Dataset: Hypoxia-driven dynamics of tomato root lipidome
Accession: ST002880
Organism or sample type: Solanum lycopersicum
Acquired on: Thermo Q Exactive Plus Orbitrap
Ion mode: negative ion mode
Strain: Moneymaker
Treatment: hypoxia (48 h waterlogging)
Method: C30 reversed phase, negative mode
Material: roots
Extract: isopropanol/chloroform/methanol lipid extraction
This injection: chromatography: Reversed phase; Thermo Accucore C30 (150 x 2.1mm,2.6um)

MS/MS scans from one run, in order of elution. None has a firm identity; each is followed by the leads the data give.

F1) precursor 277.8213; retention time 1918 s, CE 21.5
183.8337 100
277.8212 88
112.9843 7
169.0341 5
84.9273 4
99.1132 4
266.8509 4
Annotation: Likely inorganic or metal-containing ion.

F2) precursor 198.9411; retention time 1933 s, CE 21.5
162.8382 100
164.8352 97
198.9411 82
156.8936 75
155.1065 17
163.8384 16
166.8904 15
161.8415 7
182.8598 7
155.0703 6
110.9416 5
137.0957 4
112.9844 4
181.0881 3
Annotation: Likely inorganic or metal-containing ion. The spectrum may be mixed.

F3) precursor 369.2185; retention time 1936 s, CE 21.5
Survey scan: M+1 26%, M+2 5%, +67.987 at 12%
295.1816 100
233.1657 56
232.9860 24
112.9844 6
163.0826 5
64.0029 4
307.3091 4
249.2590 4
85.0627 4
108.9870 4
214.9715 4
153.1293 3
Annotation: Candidate ion formulas, none certain: C22H29N2O3-, score 0.73. Top candidate: [M-H]- of C22H30N2O3. Under C22H29N2O3-: fragment formulas: 295.1816 C19H23N2O-, 233.1657 C14H21N2O-. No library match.

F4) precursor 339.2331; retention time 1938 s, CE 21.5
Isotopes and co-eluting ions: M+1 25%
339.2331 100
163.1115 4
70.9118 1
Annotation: Ion formula C23H31O2-; adduct and structure open. This scan alone may not settle the call.

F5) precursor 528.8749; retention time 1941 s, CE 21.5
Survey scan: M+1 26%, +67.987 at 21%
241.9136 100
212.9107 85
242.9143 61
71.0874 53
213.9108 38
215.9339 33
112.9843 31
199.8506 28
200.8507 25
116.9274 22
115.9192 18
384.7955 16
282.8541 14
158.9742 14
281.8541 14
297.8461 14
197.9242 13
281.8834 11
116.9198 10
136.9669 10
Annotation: Likely inorganic or metal-containing ion.

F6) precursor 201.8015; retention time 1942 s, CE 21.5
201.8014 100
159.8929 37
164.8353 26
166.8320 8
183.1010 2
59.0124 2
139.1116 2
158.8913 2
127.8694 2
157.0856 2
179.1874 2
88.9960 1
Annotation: Likely inorganic or metal-containing ion. The spectrum may be mixed.

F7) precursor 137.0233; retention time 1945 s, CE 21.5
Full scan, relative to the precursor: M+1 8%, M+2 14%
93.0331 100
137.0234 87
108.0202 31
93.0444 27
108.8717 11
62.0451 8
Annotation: Mass differences fit CO2 to 93.0331. No confident formula. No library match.

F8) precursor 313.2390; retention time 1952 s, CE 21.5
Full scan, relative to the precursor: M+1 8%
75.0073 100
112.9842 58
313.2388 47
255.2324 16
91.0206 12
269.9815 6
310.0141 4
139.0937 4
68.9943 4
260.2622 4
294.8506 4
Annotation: C18H33O4-; most likely C18H34O4 as [M-H]-. No structure assigned.

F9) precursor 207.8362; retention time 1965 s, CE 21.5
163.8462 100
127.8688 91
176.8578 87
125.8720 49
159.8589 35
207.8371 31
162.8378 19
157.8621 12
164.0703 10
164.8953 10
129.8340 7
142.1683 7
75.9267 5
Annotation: Likely inorganic or metal-containing ion. The spectrum may be mixed.

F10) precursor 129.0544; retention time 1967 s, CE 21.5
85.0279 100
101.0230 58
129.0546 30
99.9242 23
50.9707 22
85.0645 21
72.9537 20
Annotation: Mass differences fit C2H4 to 101.0230. No confident formula. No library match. The spectrum may be mixed.

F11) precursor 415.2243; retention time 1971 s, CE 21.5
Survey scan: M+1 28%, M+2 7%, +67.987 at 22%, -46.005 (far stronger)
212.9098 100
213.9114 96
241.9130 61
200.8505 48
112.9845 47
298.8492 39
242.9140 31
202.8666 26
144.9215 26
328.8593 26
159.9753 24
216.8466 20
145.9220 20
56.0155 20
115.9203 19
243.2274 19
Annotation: Ion formula probably C23H31N2O5-. This scan alone may not settle the call. Much of the strong signal is not assigned to this ion.

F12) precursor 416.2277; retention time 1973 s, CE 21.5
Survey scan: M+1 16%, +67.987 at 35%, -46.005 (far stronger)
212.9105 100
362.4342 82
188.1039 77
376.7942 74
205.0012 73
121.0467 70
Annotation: Ion formula probably C23H31N2O5-. The selected precursor is its M+1 isotope peak.

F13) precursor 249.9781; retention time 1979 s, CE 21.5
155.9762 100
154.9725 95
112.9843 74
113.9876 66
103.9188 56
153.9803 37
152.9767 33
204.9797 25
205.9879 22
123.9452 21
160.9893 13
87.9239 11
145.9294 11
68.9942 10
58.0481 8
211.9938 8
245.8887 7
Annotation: Likely inorganic or metal-containing ion. The spectrum may be mixed.

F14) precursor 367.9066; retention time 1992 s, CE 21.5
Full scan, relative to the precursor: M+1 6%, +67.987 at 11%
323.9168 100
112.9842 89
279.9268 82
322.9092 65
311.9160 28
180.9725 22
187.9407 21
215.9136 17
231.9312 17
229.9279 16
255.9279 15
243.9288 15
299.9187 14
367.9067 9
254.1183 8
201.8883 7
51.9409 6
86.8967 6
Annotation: Likely inorganic or metal-containing ion.

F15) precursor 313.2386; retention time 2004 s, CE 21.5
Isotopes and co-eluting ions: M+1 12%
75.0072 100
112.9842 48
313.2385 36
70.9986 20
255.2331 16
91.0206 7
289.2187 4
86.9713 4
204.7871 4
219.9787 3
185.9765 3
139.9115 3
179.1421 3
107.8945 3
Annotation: C18H33O4-; most likely C18H34O4 as [M-H]-. No structure assigned. Much of the strong signal is not assigned to this ion.

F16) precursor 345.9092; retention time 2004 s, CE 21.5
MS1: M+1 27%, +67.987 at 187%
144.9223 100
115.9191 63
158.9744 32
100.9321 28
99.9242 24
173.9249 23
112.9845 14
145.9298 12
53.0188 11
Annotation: Likely inorganic or metal-containing ion.

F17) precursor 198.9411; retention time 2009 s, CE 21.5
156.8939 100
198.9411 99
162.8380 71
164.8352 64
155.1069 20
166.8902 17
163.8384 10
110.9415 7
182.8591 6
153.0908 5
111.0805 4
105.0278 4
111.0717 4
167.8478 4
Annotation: Likely inorganic or metal-containing ion. The spectrum may be mixed.

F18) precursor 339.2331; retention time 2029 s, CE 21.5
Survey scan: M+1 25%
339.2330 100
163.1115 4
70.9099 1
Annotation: Ion formula C23H31O2-; adduct and structure open. This scan alone may not settle the call.

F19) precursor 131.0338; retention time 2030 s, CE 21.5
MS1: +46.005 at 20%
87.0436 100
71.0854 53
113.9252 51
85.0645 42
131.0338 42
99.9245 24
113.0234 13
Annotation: Mass differences fit H2O to 113.0234, CO2 to 87.0436. No confident formula. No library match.

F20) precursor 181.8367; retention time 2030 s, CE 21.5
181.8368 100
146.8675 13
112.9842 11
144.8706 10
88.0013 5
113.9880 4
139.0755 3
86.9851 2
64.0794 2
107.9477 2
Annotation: Likely inorganic or metal-containing ion.

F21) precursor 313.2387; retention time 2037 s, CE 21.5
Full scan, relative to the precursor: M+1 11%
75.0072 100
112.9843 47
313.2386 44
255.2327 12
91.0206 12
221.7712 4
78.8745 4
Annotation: C18H33O4-; most likely C18H34O4 as [M-H]-. No structure assigned. Much of the strong signal is not assigned to this ion.

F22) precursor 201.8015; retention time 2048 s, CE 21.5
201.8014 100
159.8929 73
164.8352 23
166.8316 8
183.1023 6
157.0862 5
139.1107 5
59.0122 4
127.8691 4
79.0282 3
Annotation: Likely inorganic or metal-containing ion. The spectrum may be mixed.
